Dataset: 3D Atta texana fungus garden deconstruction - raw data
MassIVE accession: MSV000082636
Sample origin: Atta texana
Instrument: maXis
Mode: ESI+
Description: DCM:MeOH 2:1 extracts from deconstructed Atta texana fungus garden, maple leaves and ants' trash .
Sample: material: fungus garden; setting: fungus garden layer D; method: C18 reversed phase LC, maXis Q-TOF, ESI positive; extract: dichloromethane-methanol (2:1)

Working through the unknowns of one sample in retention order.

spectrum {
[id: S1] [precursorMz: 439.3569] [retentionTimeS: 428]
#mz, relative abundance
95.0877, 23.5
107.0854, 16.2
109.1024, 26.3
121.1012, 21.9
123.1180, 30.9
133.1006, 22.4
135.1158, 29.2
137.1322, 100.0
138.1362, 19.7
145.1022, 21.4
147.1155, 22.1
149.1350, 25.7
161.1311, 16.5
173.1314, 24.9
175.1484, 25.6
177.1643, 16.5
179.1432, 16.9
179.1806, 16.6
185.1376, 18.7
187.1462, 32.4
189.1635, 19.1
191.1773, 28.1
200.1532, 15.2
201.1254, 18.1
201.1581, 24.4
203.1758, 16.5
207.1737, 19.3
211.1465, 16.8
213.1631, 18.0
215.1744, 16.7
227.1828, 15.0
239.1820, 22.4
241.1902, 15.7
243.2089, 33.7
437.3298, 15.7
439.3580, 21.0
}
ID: Composition C30H47O2+; not identified further.

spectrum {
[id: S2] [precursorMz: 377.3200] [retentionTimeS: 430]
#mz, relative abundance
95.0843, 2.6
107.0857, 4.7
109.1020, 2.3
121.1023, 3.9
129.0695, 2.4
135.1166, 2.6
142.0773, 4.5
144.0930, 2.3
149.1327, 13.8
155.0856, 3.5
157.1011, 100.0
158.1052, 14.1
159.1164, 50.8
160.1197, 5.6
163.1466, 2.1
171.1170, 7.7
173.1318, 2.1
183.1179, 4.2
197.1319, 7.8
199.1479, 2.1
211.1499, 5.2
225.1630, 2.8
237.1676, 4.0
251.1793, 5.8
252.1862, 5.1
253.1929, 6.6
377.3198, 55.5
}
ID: Best ion formula, uncertain: C28H41+. Estimated probability 0.75.
Assigned peaks: 107.0857 = C8H11+ | 149.1327 = C11H17+ | 157.1011 = C12H13+ | 159.1164 = C12H15+ | 171.1170 = C13H15+ | 197.1319 = C15H17+ (C13H24 lost) | 251.1793 = C19H23+ (C9H18 lost) | 377.3198 = C28H41+ precursor

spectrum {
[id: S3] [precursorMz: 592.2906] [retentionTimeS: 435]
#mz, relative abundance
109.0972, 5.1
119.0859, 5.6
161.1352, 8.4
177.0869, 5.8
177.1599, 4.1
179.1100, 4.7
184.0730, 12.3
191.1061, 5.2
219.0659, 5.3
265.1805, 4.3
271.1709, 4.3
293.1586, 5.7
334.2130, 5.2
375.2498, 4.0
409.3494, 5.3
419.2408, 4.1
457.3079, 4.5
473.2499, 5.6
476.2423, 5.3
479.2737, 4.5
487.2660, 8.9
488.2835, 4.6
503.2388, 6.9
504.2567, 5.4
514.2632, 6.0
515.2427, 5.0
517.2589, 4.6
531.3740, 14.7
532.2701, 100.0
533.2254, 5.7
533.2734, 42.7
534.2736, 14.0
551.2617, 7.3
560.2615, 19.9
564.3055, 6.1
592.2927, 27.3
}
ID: Best ion formula, uncertain: C34H42NO8+. Estimated probability 0.58.
Ranked candidates for C34H41NO8 [M+H]+: COCC1OC(=O)C(=CN2CCC(c3ccccc3)CC2)C2=C(O)C(=O)C3=C(C(OC(C)=O)CC4(C)C(O)CCC34)C21C (0.14) | other (0.86)
Assigned peaks: 119.0859 = C9H11+ | 184.0730 = C9H12O4+• | 191.1061 = C12H15O2+ | 219.0659 = C12H11O4+ | 265.1805 = C16H25O3+ | 293.1586 = C13H25O7+ | 419.2408 = C24H35O6+ (C10H7NO2 lost) | 457.3079 = C32H41O2+ (C2HNO6 lost) | 476.2423 = C29H34NO5+ (C5H8O3 lost) | 504.2567 = C27H38NO8+ (C7H4 lost) | 515.2427 = C32H35O6+ (C2H7NO2 lost) | 517.2589 = C32H37O6+ (C2H5NO2 lost) | 532.2701 = C32H38NO6+ (C2H4O2 lost) | 551.2617 = C32H39O8+ (C2H3N lost) | 560.2615 = C33H38NO7+ (CH4O lost) | 592.2927 = C34H42NO8+ precursor

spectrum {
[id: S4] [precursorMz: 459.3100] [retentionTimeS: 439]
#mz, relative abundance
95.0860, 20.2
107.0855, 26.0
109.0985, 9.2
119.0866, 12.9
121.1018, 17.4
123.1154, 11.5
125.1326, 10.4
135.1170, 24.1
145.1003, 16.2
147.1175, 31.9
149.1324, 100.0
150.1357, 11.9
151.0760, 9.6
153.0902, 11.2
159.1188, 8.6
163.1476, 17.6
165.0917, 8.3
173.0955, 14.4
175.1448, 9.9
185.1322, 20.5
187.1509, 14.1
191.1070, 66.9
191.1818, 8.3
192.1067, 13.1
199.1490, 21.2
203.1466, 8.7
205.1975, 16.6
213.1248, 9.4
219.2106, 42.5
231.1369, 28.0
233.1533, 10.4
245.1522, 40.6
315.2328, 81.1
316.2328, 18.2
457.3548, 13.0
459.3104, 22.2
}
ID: C28H43O5+; most likely C28H42O5 as [M+H]+. No structure assigned. Estimated probability 0.83.
Ranked candidates for C28H42O5 [M+H]+: Chaxine B, CC(C)C(C)C=CC(C)C1CCC2C(=CC(=O)OC3(C)CCC(O)CC3=O)C(=O)CCC21C (0.19) | other (0.81)
Assigned peaks: 95.0860 = C7H11+ | 107.0855 = C8H11+ | 121.1018 = C9H13+ | 125.1326 = C9H17+ | 135.1170 = C10H15+ | 145.1003 = C11H13+ | 147.1175 = C11H15+ | 149.1324 = C11H17+ | 151.0760 = C9H11O2+ | 153.0902 = C9H13O2+ | 163.1476 = C12H19+ | 165.0917 = C10H13O2+ | 173.0955 = C12H13O+ | 185.1322 = C14H17+ | 191.1070 = C12H15O2+ | 219.2106 = C16H27+ | 231.1369 = C15H19O2+ | 233.1533 = C15H21O2+ | 245.1522 = C16H21O2+ | 315.2328 = C21H31O2+ (C7H12O3 lost) | 459.3104 = C28H43O5+ precursor

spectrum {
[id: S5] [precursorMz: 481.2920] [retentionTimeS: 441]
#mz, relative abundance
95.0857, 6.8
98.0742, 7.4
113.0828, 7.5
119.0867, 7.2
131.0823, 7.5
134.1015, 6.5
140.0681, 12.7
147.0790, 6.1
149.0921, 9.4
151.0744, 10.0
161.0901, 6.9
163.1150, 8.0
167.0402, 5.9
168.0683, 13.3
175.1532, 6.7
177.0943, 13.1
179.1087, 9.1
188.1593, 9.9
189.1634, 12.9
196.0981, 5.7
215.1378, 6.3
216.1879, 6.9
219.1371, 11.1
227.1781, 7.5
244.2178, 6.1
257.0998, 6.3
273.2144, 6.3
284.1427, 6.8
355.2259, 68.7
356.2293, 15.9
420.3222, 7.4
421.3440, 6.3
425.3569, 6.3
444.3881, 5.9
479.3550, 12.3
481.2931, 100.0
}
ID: Best ion formula, uncertain: C28H42NaO5+. This scan alone may not settle the call.

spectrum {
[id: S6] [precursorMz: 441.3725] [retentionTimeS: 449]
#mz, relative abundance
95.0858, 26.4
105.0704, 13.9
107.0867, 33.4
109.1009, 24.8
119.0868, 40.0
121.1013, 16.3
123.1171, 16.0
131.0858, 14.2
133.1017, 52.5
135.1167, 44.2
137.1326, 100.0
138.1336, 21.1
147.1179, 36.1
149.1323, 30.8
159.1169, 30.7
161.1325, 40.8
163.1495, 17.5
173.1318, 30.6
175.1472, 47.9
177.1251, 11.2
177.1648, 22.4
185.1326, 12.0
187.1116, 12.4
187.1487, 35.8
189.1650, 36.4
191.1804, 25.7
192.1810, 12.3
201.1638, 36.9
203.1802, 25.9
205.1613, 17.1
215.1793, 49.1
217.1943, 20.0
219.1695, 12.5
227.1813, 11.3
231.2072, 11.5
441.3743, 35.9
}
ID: C30H49O2+; most likely C30H48O2 as [M+H]+. No structure assigned. Class: Prenol lipids. Estimated probability 0.87.
Ranked candidates for C30H48O2 [M+H]+: Soyaspongenol C, CC1(C)C=CC2(C)CCC3(C)C(=CCC4C5(C)CCC(O)C(C)(CO)C5CCC43C)C2C1 (0.24) | Betulinaldehyde, C=C(C)C1CCC2(C=O)CCC3(C)C(CCC4C5(C)CCC(O)C(C)(C)C5CCC43C)C12 (0.08) | 22-Hydoxy-2-hopen-1-one, CC(C)(O)C1CCC2(C)C1CCC1(C)C2CCC2C3(C)C(=O)C=CC(C)(C)C3CCC21C (0.08) | other (0.60)
Assigned peaks: 95.0858 = C7H11+ | 105.0704 = C8H9+ | 109.1009 = C8H13+ | 121.1013 = C9H13+ | 123.1171 = C9H15+ | 131.0858 = C10H11+ | 133.1017 = C10H13+ | 135.1167 = C10H15+ | 137.1326 = C10H17+ | 149.1323 = C11H17+ | 159.1169 = C12H15+ | 161.1325 = C12H17+ | 173.1318 = C13H17+ | 175.1472 = C13H19+ | 185.1326 = C14H17+ | 187.1116 = C13H15O+ | 187.1487 = C14H19+ | 201.1638 = C15H21+ | 203.1802 = C15H23+ | 215.1793 = C16H23+ | 217.1943 = C16H25+ | 441.3743 = C30H49O2+ precursor

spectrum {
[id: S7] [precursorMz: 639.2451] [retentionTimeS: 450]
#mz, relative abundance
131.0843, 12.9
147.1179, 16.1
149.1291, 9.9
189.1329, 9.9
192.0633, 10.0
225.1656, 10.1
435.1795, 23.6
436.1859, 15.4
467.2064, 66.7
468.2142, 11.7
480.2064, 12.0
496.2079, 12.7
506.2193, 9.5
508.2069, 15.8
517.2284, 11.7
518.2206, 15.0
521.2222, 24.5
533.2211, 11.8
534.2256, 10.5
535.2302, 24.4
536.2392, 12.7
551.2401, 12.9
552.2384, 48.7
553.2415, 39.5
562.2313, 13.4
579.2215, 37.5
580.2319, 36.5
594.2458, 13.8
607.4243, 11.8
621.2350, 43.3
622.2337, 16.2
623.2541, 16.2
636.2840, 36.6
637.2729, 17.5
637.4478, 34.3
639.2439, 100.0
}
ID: Best ion formula, uncertain: C35H35N4O8+. Class: Tetrapyrroles and derivatives. Estimated probability 0.86.
Assigned peaks: 149.1291 = C6H17N2O2+ | 436.1859 = C24H26N3O5+ | 480.2064 = C33H26N3O+ (C2H9NO7 lost) | 496.2079 = C26H30N3O7+ (C9H5NO lost) | 508.2069 = C27H30N3O7+ (C8H5NO lost) | 518.2206 = C33H30N2O4+• | 533.2211 = C34H31NO5+• | 552.2384 = C34H34NO6+ (CHN3O2 lost) | 562.2313 = C34H32N3O5+ (CH3NO3 lost) | 579.2215 = C33H31N4O6+ (C2H4O2 lost) | 594.2458 = C34H34N4O6+• | 621.2350 = C35H33N4O7+ (H2O lost) | 639.2439 = C35H35N4O8+ precursor

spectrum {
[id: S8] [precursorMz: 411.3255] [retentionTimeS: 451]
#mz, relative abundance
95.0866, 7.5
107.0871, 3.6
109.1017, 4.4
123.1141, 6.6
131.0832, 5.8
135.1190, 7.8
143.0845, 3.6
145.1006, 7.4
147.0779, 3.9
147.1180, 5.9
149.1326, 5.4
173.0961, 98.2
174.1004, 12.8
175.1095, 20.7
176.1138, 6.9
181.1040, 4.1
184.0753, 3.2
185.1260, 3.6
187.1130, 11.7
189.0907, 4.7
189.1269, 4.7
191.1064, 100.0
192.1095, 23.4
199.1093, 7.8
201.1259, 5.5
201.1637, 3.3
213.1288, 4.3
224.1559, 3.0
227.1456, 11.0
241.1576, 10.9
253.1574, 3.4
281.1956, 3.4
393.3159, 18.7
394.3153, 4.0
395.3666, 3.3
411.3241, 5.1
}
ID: Best ion formula, uncertain: C28H43O2+. This scan alone may not settle the call. Estimated probability 0.80.
Assigned peaks: 109.1017 = C8H13+ | 145.1006 = C11H13+ | 149.1326 = C11H17+ | 173.0961 = C12H13O+ | 189.0907 = C12H13O2+ | 189.1269 = C13H17O+ | 191.1064 = C12H15O2+ | 241.1576 = C17H21O+ (C11H22O lost) | 393.3159 = C28H41O+ (H2O lost) | 411.3241 = C28H43O2+ precursor
